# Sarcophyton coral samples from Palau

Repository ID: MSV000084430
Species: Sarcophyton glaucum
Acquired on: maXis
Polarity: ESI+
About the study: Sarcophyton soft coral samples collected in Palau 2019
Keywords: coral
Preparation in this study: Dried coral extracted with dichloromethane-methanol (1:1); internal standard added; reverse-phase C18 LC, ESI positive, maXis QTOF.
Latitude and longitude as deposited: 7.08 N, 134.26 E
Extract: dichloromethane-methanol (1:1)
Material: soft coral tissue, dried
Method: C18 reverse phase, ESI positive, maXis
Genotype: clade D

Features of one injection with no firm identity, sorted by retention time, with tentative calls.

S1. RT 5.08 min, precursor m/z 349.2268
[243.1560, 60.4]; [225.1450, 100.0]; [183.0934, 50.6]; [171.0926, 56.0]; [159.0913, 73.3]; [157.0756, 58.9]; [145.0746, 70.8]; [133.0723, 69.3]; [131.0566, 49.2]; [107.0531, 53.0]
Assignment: Fragments with one fitting formula: 157.0756 C10H9N2+. Formula: undetermined. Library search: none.

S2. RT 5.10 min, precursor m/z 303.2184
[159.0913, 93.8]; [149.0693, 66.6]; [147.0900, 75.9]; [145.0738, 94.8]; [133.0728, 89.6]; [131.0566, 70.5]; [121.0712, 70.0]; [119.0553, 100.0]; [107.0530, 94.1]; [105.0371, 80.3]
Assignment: Formula: undetermined. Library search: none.

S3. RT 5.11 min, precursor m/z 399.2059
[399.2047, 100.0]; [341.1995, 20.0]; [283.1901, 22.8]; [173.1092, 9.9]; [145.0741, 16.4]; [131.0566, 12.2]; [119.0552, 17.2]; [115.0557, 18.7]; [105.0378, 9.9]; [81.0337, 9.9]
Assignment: Fragments with one fitting formula: 81.0337 C5H5O+. Formula: undetermined. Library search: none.

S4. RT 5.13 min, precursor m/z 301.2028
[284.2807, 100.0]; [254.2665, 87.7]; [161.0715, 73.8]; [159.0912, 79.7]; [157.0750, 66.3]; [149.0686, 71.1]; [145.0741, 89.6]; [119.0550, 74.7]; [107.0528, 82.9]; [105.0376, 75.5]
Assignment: Formula: undetermined. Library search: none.

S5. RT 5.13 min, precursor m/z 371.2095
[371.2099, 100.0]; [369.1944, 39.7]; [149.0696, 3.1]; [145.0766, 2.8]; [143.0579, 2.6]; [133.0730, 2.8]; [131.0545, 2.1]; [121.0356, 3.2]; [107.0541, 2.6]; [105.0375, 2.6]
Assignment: Candidate ion formulas, none certain: C18H32N2O4P+ (score 0.13, explains 53%). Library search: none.

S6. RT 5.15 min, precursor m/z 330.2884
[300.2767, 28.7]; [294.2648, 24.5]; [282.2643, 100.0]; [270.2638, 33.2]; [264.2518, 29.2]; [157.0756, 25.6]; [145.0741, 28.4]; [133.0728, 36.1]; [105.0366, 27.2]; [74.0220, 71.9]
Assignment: Mass differences fit CH2O to 300.2767. Formula: undetermined. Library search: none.

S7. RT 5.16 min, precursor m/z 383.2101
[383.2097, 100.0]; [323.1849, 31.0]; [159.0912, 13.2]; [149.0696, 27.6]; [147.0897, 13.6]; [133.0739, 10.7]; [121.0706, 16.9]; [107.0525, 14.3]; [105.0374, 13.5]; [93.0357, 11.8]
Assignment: Formula: undetermined. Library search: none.

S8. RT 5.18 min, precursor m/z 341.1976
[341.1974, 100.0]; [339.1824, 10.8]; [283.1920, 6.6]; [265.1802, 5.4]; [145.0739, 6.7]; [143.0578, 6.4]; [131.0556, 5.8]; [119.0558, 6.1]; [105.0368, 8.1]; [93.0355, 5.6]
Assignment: Formula: undetermined. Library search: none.
